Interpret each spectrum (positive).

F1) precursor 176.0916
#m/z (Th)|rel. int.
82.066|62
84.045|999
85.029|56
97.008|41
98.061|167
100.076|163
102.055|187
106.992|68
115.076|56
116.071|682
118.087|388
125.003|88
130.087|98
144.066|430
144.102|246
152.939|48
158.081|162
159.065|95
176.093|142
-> [M+H]+ of C7H13NO4; best candidate, uncertain: dimethyl 2-aminopentanedioate, COC(=O)CCC(N)C(=O)OC. It comes off at 0.7 min.
Possible structures for C7H13NO4 [M+H]+ (probability): 66% dimethyl 2-aminopentanedioate, COC(=O)CCC(N)C(=O)OC | 34% something else
Annotated peaks: 82.066 = C5H8N+ loss of C2H6O4 | 84.045 = C4H6NO+ loss of C3H8O3 | 85.029 = C4H5O2+ loss of C3H9NO2 | 98.061 = C5H8NO+ loss of C2H6O3 | 100.076 = C5H10NO+ loss of C2H4O3 | 102.055 = C4H8NO2+ loss of C3H6O2 | 115.076 = C6H11O2+ loss of CH3NO2 | 116.071 = C5H10NO2+ loss of C2H4O2 | 118.087 = C5H12NO2+ loss of C2H2O2 | 130.087 = C6H12NO2+ loss of CH2O2 | 144.066 = C6H10NO3+ loss of CH4O | 158.081 = C7H12NO3+ loss of H2O | 159.065 = C7H11O4+ loss of NH3 | 176.093 = C7H14NO4+ (precursor)

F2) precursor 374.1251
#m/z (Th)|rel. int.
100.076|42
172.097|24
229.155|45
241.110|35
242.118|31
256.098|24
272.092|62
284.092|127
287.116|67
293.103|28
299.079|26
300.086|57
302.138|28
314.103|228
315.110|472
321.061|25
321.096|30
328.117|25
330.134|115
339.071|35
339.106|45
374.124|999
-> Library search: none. Ranked ion formulas (unconfirmed): C19H20NO7+, score 0.46. It comes off at 2.5 min.

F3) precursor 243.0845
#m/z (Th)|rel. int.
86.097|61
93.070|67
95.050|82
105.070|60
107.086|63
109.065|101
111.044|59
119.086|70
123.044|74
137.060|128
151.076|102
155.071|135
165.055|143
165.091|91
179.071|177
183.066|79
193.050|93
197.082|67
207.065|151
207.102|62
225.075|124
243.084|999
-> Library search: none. No confident formula. Neutral losses: H2O to 225.075. By mass alone: 119.086 C9H11+, 105.070 C8H9+, 93.070 C7H9+. It comes off at 2.6 min.

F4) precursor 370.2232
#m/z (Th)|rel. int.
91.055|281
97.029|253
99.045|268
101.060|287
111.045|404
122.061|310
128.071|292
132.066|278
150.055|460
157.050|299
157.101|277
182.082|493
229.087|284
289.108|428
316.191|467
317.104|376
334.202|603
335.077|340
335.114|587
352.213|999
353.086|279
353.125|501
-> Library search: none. No confident formula. Neutral losses: H2O to 352.213, 2 H2O to 334.202, 3 H2O to 316.191. By mass alone: 157.101 C12H13+, 132.066 C5H10NO3+, 101.060 C5H9O2+, 99.045 C5H7O2+, 91.055 C7H7+. Possible markers: 91.055 (benzyl or tropylium). It comes off at 2.9 min.

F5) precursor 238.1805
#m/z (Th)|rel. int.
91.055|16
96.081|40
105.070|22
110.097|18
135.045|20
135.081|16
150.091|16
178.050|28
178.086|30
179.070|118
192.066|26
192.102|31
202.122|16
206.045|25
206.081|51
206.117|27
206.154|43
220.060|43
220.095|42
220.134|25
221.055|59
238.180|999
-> Tentative composition C14H24NO2+. This spectrum alone may not be enough to confirm it. It comes off at 2.9 min.

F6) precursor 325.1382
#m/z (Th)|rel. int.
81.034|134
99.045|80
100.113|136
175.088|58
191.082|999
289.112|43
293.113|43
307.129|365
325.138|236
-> Likely Quinoxalinedione + 2Methyl +, Cc1cc2[nH]c(=O)c(=O)n(CC(O)C(O)C(O)CO)c2cc1C (C15H20N2O6, [M+H]+). Class: Diazanaphthalenes. It comes off at 3.0 min.
Possible structures for C15H20N2O6 [M+H]+ (probability): 78% Quinoxalinedione + 2Methyl +, Cc1cc2[nH]c(=O)c(=O)n(CC(O)C(O)C(O)CO)c2cc1C | 22% something else
Annotated peaks: 81.034 = C5H5O+ | 99.045 = C5H7O2+ | 100.113 = C6H14N+ | 175.088 = C10H11N2O+ loss of C5H10O5 | 191.082 = C10H11N2O2+ from *n1c(=O)c(=O)[nH]c2cc(C)c(C)cc21 | 293.113 = C14H17N2O5+ loss of CH4O | 307.129 = C15H19N2O5+ loss of H2O | 325.138 = C15H21N2O6+ (precursor)

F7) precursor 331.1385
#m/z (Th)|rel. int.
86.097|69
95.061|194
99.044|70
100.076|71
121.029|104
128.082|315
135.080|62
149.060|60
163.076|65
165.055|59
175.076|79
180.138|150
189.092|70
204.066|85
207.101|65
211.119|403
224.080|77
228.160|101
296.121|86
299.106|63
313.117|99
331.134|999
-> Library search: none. No confident formula. By mass alone: 128.082 C5H10N3O+, 100.076 C5H10NO+, 95.061 C5H7N2+, 86.097 C5H12N+. Possible markers: 86.097 (leucine or isoleucine immonium). It comes off at 3.0 min.

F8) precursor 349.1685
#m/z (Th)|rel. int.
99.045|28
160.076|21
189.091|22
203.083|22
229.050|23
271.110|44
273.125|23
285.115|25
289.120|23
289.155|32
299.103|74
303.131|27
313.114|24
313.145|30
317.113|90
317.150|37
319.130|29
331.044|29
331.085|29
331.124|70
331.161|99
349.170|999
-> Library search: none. No confident formula. By mass alone: 99.045 C5H7O2+. It comes off at 3.1 min.

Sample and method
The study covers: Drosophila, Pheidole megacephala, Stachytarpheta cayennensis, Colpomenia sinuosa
Mass spectrometer: Q Exactive
Material: seawater dissolved organic matter
Method: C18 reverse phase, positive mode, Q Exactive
Latitude and longitude as deposited: 21.64 N, 158.06 W
Extract: methanol (100%)
Title: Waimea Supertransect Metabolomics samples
